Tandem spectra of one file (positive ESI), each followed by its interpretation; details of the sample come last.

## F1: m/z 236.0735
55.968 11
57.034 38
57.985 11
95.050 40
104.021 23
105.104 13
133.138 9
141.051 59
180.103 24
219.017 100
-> Composition C12H14NO2S+; not identified further. This scan alone may not settle the call. Retention 33.1 min.

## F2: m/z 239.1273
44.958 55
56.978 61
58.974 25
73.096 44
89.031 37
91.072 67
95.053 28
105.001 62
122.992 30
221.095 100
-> Not annotated. Retention 33.1 min.

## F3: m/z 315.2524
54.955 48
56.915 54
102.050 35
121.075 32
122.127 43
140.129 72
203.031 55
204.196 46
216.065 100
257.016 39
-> Best ion formula, uncertain: C18H35O4+. This scan alone may not settle the call. Much of the strong signal is not assigned to this ion. Retention 33.1 min.

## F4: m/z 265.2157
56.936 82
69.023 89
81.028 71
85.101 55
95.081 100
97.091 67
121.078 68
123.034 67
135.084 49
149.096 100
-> No confident match or formula. Retention 33.1 min.

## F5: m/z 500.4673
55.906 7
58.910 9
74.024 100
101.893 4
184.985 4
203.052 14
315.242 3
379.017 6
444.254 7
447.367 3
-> Best ion formula, uncertain: C30H62NO4+. Estimated probability 0.81. Retention 33.2 min.
Assigned peaks: m/z 74.024 C2H4NO2+

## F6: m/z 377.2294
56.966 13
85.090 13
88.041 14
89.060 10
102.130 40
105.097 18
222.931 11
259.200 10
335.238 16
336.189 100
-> No annotation. Retention 33.2 min.

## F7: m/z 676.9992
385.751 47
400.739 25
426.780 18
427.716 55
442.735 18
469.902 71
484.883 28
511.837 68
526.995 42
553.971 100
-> Likely inorganic or metal-containing ion. Estimated probability 0.65. Retention 33.2 min.

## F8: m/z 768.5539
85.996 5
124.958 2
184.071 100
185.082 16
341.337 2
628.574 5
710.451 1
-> Best ion formula, uncertain: C43H79NO8P+. Retention 33.2 min.

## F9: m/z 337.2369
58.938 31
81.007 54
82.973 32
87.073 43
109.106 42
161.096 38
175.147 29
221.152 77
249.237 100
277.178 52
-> Best ion formula, uncertain: C20H33O4+. Retention 33.2 min.

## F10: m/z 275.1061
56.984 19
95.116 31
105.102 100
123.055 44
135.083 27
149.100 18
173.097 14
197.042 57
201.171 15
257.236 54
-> Unknown. Retention 33.2 min.

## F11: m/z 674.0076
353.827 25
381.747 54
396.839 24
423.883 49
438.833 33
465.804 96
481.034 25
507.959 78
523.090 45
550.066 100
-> Likely inorganic or metal-containing ion. Estimated probability 0.65. Retention 33.2 min.

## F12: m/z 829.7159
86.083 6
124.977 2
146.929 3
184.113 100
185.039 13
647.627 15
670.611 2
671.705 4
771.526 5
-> Best ion formula, uncertain: C48H98N2O6P+. Retention 33.2 min.

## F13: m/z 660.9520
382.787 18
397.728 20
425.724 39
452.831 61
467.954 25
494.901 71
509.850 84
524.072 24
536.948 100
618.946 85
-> Likely inorganic or metal-containing ion. Estimated probability 0.65. Retention 33.2 min.

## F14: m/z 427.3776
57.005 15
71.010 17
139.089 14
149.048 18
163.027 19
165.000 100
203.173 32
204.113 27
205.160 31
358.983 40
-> Composition C26H51O4+; not identified further. This scan alone may not settle the call. Much of the strong signal is not assigned to this ion. Retention 33.2 min.

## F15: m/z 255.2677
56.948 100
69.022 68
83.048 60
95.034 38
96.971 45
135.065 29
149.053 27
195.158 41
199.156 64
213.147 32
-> No annotation. Retention 33.3 min.

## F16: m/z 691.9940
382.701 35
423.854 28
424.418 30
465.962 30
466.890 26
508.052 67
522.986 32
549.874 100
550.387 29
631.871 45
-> Likely inorganic or metal-containing ion. Estimated probability 0.65. Retention 33.3 min.

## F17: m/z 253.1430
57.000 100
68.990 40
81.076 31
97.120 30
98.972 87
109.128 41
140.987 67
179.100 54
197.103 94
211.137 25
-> Not annotated. Retention 33.3 min.

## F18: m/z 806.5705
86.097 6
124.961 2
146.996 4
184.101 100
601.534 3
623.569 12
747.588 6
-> A weak lead: PC 38:5;O, C46H82NO9P, [M+H-H2O]+. Estimated probability 0.69. Retention 33.3 min.
Assigned peaks: m/z 86.097 C5H12N+

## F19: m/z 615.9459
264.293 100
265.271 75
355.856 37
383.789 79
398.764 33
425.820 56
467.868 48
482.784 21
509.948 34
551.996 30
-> Likely inorganic or metal-containing ion. Estimated probability 0.65. Retention 33.3 min.

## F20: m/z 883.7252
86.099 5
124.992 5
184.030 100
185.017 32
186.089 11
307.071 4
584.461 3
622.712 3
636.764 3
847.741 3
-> Best ion formula, uncertain: C51H100N2O7P+. Another ion of the same compound would help confirm this. Estimated probability 0.62. Retention 33.3 min.
Assigned peaks: m/z 186.089 C5H17NO4P+

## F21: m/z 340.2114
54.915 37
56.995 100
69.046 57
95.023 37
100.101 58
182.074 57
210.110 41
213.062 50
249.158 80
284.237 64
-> Best ion formula, uncertain: C18H30NO5+. Retention 33.3 min.

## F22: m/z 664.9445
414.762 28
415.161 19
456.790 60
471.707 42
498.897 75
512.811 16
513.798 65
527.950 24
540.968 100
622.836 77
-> Likely inorganic or metal-containing ion. Estimated probability 0.65. Retention 33.3 min.

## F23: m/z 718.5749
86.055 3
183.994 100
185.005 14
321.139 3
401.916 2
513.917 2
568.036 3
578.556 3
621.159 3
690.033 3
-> Best ion formula, uncertain: C40H81NO7P+. Retention 33.3 min.

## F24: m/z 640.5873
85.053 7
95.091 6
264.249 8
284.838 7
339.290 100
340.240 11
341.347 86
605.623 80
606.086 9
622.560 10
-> Best ion formula, uncertain: C39H78NO5+. Retention 33.3 min.

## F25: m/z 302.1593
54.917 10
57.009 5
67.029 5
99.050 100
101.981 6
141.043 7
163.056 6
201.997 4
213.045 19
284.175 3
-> Composition C14H24NO6+; not identified further. This scan alone may not settle the call. Much of the strong signal is not assigned to this ion. Retention 33.3 min.

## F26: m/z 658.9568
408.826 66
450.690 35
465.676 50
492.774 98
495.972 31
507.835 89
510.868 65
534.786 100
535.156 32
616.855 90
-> Likely inorganic or metal-containing ion. Estimated probability 0.65. Retention 33.3 min.

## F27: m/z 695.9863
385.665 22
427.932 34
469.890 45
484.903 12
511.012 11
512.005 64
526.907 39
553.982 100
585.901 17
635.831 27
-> Likely inorganic or metal-containing ion. Estimated probability 0.65. Retention 33.4 min.

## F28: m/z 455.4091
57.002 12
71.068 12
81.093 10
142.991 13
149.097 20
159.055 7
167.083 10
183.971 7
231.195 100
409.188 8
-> Best ion formula, uncertain: C28H55O4+. Class: Fatty Acyls. Estimated probability 0.80. Retention 33.4 min.
Assigned peaks: m/z 231.195 C13H27O3+

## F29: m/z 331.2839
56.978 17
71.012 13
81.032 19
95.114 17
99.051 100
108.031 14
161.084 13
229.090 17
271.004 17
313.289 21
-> No confident match or formula. Retention 33.4 min.

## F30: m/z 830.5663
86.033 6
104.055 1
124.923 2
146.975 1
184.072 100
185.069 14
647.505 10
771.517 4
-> Best ion formula, uncertain: C46H82NNaO8P+. Estimated probability 0.55. Retention 33.5 min.

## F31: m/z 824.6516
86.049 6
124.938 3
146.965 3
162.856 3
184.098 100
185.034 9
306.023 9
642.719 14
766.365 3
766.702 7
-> Best ion formula, uncertain: C48H91NO7P+. This scan alone may not settle the call. Retention 33.5 min.

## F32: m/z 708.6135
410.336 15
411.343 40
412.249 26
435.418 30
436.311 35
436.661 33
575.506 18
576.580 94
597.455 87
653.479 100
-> Best ion formula, uncertain: C43H82NO6+. Much of the strong signal is not assigned to this ion. Retention 33.5 min.

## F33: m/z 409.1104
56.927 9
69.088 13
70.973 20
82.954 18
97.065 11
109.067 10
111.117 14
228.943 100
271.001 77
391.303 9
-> Unknown. Retention 33.5 min.

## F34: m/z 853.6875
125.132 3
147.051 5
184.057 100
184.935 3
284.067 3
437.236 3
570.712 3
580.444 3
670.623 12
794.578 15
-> Best ion formula, uncertain: C50H95NO7P+. What was isolated is the M+1 isotope of that ion. Retention 33.5 min.

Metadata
Source: Homo sapiens
Acquired on: Orbitrap Eclipse
Method: MS/MS in quadrupole linear ion trap
Material: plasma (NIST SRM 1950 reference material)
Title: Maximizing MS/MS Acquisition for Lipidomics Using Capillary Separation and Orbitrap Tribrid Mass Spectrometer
Tags: lipidomics, nanoLC, tribrid instrument
